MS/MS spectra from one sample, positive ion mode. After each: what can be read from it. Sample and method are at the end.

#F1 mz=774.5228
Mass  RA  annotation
184.0736  236  C5H15NO4P+
496.3477  103
575.5007  999  C37H67O4+
591.4417  41  C39H59O4+
716.5200  302  C39H75NO8P+
Call: A weak lead: PS 35:2, C41H76NO10P, [M+H]+. Confidence 0.67. tR 5.3 min.

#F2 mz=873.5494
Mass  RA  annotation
327.2869  101  C20H39O3+
613.5201  999  C40H69O4+
645.4871  70
873.5549  241  C46H82O13P+ (precursor)
Call: Likely the lipid PI 37:4 (C46H81O13P, [M+H]+). Confidence 0.81. tR 5.5 min.

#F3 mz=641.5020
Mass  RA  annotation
121.0658  219
122.0674  80
201.0229  124
202.0229  41
206.1889  543  C14H24N+
500.4806  999  C34H62NO+
544.4830  88  C32H67NO3P+
561.5052  434
624.4387  209
Call: A weak lead: PE-Cer 34:2;O2, C36H71N2O6P, [M+H-H2O]+. Another ion of the same compound would help confirm this. Confidence 0.56. tR 5.8 min.

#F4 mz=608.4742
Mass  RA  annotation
136.0424  42
149.0234  26  C8H5O3+
173.1275  140
201.1223  120
205.0830  22
309.2788  538  C20H37O2+
313.1433  78
336.1571  75
408.2900  256
411.3625  52
591.4490  214  C32H63O9+
608.4722  999  C32H66NO9+ (precursor)
Call: C32H66NO9+; most likely C32H62O9 as [M+NH4]+. No structure assigned. Likely class: Fatty Acyls. This scan alone may not settle the call. Confidence 0.87. tR 3.1 min.
Candidates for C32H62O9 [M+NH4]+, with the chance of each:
- CCCCCCCCC=CCCCCCCCC(=O)OCCOCCOCCOCCOCCOCCOCCO (in silico), p=13%
- other, p=87%

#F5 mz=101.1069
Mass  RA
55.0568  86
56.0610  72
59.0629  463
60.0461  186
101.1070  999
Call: C5H13N2+; most likely C5H12N2 as [M+H]+. No structure assigned. tR 2.8 min.

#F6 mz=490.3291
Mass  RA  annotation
100.1115  26  C6H14N+
367.3181  35  C21H44NaO3+
429.2733  128  C21H43NaO5P+
447.2818  551  C21H45NaO6P+
455.3304  28
490.3263  999  C23H50NNaO6P+ (precursor)
Call: Likely the lipid LPE O-18:0 (C23H50NO6P, [M+Na]+). Confidence 0.81. tR 2.9 min.

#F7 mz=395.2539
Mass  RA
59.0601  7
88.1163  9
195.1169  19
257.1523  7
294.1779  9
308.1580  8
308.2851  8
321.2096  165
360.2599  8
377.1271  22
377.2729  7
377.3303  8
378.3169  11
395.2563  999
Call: Ion formula probably C24H36NaO3+. This scan alone may not settle the call. tR 2.8 min.

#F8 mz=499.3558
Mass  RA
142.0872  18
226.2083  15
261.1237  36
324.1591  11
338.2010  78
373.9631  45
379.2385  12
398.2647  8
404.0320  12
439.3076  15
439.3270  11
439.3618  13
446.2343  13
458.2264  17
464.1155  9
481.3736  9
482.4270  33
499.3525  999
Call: Ion formula probably C27H51N2O4S+. Another ion of the same compound would help confirm this. tR 3.2 min.

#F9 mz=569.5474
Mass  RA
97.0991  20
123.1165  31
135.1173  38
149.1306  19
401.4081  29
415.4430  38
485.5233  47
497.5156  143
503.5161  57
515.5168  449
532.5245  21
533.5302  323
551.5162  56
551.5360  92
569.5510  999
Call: Mass differences fit H2O to 551.5360, 3 H2O to 515.5168. Low-mass fragments fit 135.1173 C10H15+, 123.1165 C9H15+. Formula: undetermined. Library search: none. tR 5.9 min.

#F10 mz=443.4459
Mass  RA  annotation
81.0710  65
83.0865  49
95.0853  82  C7H11+
97.1012  76  C7H13+
109.1013  75  C8H13+
111.1158  82  C8H15+
123.1161  66  C9H15+
125.1315  53  C9H17+
151.1480  40  C11H19+
389.4136  438  C28H53+
407.4232  874  C28H55O+
425.4375  999
443.4446  480  C28H59O3+ (precursor)
Call: C28H59O3+; most likely C28H58O3 as [M+H]+. No structure assigned. Likely class: Fatty Acyls. Confidence 0.98. tR 4.8 min.
Candidates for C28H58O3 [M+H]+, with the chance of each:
- octacosane-1,3,27-triol, CC(O)CCCCCCCCCCCCCCCCCCCCCCCC(O)CCO, p=8%
- octacosane-1,10,28-triol, OCCCCCCCCCCCCCCCCCCC(O)CCCCCCCCCO, p=7%
- other, p=85%

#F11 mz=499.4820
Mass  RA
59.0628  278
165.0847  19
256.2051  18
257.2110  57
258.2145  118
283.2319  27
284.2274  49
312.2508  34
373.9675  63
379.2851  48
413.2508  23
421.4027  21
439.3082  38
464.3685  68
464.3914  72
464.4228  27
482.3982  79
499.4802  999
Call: Ion formula probably C30H63N2O3+. Another ion of the same compound would help confirm this. tR 5.2 min.

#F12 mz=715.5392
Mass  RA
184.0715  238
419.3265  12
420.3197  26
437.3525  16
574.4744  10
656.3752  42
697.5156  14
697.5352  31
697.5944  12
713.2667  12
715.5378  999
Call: Ion formula probably C39H76N2O7P+. tR 4.8 min.

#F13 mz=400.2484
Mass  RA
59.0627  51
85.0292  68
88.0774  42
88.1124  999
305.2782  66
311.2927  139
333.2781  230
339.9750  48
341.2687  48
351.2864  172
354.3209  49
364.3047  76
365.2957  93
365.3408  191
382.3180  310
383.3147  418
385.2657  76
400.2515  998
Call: Low-mass fragments fit 88.1124 C5H14N+, 85.0292 C4H5O2+. Formula: undetermined. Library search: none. tR 2.8 min.

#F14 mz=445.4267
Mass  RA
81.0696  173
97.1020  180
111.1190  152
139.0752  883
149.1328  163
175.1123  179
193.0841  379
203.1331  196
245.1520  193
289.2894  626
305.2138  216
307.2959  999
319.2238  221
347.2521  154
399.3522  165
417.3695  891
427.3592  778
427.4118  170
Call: Low-mass fragments fit 149.1328 C11H17+, 97.1020 C7H13+, 81.0696 C6H9+. Formula: undetermined. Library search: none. tR 5.9 min.

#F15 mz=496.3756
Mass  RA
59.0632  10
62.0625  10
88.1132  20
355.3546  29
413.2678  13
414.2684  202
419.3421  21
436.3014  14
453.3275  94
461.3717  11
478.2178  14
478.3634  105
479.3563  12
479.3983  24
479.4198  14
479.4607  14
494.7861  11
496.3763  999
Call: Composition C25H55NO6P+; not identified further. This scan alone may not settle the call. tR 4.0 min.

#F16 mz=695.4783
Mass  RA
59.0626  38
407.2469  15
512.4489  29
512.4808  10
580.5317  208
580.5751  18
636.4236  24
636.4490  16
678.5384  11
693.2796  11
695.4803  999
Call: Ion formula probably C45H63N2O4+. Another ion of the same compound would help confirm this. tR 4.7 min.

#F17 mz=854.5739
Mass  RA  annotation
577.5176  999  C37H69O4+
837.5494  155  C43H82O13P+
854.5743  125  C43H85NO13P+ (precursor)
Call: C43H85NO13P+; most likely C43H81O13P as [M+NH4]+. No structure assigned. Likely class: Glycerophospholipids. Confidence 1.00. tR 5.7 min.

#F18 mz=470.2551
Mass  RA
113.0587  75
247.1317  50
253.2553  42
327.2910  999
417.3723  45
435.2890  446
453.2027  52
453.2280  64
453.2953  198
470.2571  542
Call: Candidate ion formulas, none certain: C27H37ClN3O2+ (score 0.12, explains 48%). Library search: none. tR 3.3 min.

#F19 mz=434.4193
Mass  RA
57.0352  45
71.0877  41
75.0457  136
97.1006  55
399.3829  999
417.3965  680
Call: Mass differences fit H2O + NH3 to 399.3829. Low-mass fragments fit 97.1006 C7H13+. Formula: undetermined. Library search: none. tR 4.9 min.

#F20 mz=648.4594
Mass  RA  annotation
184.0731  262  C5H15NO4P+
613.3450  11
613.4429  11
648.4604  999  C34H67NO8P+ (precursor)
Call: C34H67NO8P+; most likely C34H66NO8P as [M+H]+. No structure assigned. Likely class: Glycerophospholipids. Confidence 0.91. tR 4.1 min.

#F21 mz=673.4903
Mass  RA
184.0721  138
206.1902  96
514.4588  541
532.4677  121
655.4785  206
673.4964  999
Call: Mass differences fit H2O to 655.4785, C2H8NO4P to 532.4677. Candidate ion formulas, none certain: C38H65N4O6+ (score 0.18, explains 86%). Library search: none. tR 4.9 min.

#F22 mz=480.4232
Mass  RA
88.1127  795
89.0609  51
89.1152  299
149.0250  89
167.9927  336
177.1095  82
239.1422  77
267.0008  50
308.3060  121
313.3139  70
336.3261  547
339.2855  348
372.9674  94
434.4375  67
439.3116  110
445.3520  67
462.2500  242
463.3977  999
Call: Ion formula probably C26H58NO6+. tR 3.6 min.

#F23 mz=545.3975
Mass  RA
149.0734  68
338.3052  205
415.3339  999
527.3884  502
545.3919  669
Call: Candidate ion formulas, none certain: C29H57N2O5S+ (score 0.66, explains 90%). Top candidate: [M+H]+ of C29H56N2O5S. If C29H57N2O5S+: peaks explained: 527.3884 C29H55N2O4S+, 415.3339 C23H47N2O2S+, 338.3052 C21H40NO2+, 149.0734 C5H13N2OS+. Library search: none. tR 4.1 min.

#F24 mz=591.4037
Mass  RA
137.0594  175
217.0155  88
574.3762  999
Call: Mass differences fit NH3 to 574.3762. Candidate ion formulas, none certain: C33H55N2O7+ (score 0.16, explains 84%). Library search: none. tR 4.5 min.

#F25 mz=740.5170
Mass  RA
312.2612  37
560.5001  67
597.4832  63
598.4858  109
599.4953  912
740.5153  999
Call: Ion formula probably C39H76NNaO8P+. Confidence 0.56. tR 5.9 min.

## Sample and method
Organism or sample type: Aedes albopictus
Method: QTOF positive mode
Time: 11 days post-oviposition
Treatment: short day photoperiod (8h light:16h dark), diapause
Material: eggs
Dataset: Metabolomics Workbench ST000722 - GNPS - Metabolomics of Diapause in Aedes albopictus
Keywords: Metabolomics Workbench, ST000722, MS analysis
